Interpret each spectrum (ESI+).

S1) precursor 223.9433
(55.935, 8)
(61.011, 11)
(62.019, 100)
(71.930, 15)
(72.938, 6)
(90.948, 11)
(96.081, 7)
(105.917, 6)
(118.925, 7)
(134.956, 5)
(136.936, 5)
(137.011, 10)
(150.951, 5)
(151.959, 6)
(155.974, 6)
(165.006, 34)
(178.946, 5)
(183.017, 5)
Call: Likely inorganic or metal-containing ion. Estimated probability 0.80. Retention time: 1.2 min.

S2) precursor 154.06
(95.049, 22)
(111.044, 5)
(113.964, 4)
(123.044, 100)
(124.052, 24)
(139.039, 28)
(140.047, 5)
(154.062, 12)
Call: Not annotated. Retention time: 1.3 min.

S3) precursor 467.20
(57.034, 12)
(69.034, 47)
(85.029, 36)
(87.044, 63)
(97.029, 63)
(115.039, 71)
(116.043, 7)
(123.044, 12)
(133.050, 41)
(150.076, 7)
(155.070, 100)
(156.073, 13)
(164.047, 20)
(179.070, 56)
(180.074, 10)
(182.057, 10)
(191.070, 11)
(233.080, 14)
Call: Fragments with one fitting formula: 155.070 C8H11O3+, 133.050 C5H9O4+, 123.044 C7H7O2+, 115.039 C5H7O3+, 97.029 C5H5O2+, 87.044 C4H7O2+, 85.029 C4H5O2+, 69.034 C4H5O+, 57.034 C3H5O+. Retention time: 1.3 min.

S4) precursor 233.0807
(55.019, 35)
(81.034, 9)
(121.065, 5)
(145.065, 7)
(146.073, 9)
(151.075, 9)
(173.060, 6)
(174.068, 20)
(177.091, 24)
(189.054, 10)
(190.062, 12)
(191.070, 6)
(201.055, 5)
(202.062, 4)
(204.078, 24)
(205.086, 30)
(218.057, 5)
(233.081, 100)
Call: Fragments with one fitting formula: 121.065 C8H9O+, 81.034 C5H5O+. Retention time: 1.3 min.

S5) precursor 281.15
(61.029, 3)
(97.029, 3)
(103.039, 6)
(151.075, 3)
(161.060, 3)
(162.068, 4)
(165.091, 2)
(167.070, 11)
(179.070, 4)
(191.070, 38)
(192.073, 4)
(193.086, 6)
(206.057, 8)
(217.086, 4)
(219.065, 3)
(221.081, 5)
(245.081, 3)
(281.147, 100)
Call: Fragments with one fitting formula: 103.039 C4H7O3+, 97.029 C5H5O2+, 61.029 C2H5O2+. Retention time: 1.3 min.

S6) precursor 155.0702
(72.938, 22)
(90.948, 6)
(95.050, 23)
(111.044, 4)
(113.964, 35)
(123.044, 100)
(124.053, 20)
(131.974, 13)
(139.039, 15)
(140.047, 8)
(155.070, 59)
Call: Fragments with one fitting formula: 139.039 C7H7O3+, 123.044 C7H7O2+, 95.050 C6H7O+. Retention time: 1.3 min.

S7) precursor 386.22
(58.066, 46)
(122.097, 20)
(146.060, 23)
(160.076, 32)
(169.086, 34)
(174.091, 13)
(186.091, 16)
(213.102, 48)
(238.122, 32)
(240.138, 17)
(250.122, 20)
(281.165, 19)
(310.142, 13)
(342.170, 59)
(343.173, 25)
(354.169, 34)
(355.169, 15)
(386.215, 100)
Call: Reads as calcium adduct ion (CaC16H37NO5Na+). Estimated probability 0.55. Retention time: 1.4 min.

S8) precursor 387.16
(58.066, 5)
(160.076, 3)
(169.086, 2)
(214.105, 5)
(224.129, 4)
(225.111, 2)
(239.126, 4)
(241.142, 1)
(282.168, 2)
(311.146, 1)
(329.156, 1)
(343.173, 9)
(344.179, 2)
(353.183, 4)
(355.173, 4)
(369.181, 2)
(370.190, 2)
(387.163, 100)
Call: No confident match or formula. Retention time: 1.4 min.

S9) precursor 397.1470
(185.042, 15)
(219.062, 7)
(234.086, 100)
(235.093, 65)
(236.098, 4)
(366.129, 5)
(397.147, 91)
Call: Unknown. Retention time: 1.4 min.

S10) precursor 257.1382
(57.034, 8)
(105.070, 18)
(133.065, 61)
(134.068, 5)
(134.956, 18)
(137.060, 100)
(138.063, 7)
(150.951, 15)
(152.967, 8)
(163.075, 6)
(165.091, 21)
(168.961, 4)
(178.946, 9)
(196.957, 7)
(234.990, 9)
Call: Fragments with one fitting formula: 105.070 C8H9+. Retention time: 1.4 min.

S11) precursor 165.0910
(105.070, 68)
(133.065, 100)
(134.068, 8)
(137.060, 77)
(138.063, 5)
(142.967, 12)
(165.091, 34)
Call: Fragments with one fitting formula: 105.070 C8H9+. Retention time: 1.4 min.

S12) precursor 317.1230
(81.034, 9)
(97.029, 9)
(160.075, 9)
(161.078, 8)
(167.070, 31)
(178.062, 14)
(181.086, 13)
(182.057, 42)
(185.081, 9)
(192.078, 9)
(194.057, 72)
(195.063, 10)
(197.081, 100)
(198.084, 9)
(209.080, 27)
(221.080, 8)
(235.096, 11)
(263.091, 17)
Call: Fragments with one fitting formula: 97.029 C5H5O2+, 81.034 C5H5O+. Retention time: 1.4 min.

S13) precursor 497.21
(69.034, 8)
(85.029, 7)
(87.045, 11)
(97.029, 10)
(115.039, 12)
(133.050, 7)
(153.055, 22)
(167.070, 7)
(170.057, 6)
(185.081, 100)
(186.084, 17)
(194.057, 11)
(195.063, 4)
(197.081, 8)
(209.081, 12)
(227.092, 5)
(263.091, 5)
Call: Fragments with one fitting formula: 153.055 C8H9O3+, 133.050 C5H9O4+, 115.039 C5H7O3+, 97.029 C5H5O2+, 87.045 C4H7O2+, 85.029 C4H5O2+. Retention time: 1.4 min.

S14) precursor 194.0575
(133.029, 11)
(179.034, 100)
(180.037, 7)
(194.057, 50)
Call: Reads as calcium adduct ion (CaC4H14N2O4+). Estimated probability 0.63. Retention time: 1.5 min.

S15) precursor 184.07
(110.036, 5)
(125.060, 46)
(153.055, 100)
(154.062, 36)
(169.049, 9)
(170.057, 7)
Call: No confident match or formula. Retention time: 1.5 min.

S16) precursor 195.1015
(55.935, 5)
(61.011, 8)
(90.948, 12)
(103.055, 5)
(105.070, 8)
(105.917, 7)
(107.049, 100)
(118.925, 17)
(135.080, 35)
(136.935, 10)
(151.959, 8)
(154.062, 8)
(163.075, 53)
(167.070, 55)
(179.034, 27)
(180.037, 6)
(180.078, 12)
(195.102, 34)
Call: Fragments with one fitting formula: 135.080 C9H11O+, 107.049 C7H7O+, 105.070 C8H9+, 103.055 C8H7+. Retention time: 1.5 min.

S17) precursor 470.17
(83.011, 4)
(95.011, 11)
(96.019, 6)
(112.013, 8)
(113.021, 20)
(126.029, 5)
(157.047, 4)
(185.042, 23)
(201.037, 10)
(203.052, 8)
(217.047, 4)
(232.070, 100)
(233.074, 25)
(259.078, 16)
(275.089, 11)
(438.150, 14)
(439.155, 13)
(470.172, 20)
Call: Likely formula C20H30O11 ([M+Na]+, ion C20H30NaO11+). The selected precursor is its M+1 isotope peak. Estimated probability 0.71. Retention time: 1.5 min.

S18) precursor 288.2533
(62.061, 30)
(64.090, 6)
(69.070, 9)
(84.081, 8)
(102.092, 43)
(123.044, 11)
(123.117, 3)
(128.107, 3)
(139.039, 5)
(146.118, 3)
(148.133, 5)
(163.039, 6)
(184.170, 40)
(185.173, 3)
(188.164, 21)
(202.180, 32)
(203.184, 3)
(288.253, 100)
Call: Fragments with one fitting formula: 148.133 C7H18NO2+, 146.118 C7H16NO2+, 128.107 C7H14NO+, 102.092 C5H12NO+, 84.081 C5H10N+, 69.070 C5H9+, 62.061 C2H8NO+. Possible markers: 84.081 (lysine or pipecolate immonium). Retention time: 1.5 min.

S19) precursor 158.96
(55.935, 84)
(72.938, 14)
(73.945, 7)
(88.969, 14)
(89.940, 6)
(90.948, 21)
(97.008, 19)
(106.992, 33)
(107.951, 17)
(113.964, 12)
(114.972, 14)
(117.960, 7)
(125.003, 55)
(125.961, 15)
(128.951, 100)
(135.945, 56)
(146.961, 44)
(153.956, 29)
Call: Likely inorganic or metal-containing ion. Estimated probability 0.80. Retention time: 1.6 min.

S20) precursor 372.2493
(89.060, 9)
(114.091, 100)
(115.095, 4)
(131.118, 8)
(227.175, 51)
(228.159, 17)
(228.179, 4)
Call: Fragments with one fitting formula: 131.118 C6H15N2O+, 114.091 C6H12NO+, 89.060 C4H9O2+. Retention time: 1.6 min.

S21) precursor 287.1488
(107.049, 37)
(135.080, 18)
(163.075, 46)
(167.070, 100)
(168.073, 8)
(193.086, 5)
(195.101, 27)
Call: Fragments with one fitting formula: 135.080 C9H11O+, 107.049 C7H7O+. Retention time: 1.6 min.

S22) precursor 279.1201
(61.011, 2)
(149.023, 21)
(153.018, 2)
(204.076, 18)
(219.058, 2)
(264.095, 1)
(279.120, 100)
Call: No annotation. Retention time: 1.6 min.

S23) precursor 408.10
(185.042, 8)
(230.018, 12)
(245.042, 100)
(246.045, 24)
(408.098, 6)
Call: [M+Na]+ of C17H20O10; a weak lead is Calycanthoside, COc1cc2ccc(=O)oc2c(OC)c1OC1OC(CO)C(O)C(O)C1O or something close to it. The selected precursor is its M+1 isotope peak. Estimated probability 0.56. Retention time: 1.6 min.

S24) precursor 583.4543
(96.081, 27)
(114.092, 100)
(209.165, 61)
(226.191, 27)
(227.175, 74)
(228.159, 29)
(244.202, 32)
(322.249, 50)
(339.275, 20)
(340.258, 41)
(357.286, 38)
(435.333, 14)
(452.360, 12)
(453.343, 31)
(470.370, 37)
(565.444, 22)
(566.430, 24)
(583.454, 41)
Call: Fragments with one fitting formula: 114.092 C6H12NO+, 96.081 C6H10N+. Retention time: 1.6 min.

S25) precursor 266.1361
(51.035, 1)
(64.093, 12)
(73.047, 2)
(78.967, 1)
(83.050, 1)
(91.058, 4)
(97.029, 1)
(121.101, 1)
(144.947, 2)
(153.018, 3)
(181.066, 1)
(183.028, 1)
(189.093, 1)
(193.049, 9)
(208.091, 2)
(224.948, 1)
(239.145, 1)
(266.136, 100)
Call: Fragments with one fitting formula: 97.029 C5H5O2+, 83.050 C5H7O+. Retention time: 1.6 min.

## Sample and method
Organism or sample type: Euphorbiaceae
MS platform: Q-Exactive Plus
Preparation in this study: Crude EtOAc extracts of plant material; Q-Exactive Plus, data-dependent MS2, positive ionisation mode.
Setting: New Caledonia
Material: plant crude extract
Extract: ethyl acetate
Method: Q-Exactive Plus, ddMS2, positive mode
Project: New Caledonian Euphorbiaceae part1
Accession: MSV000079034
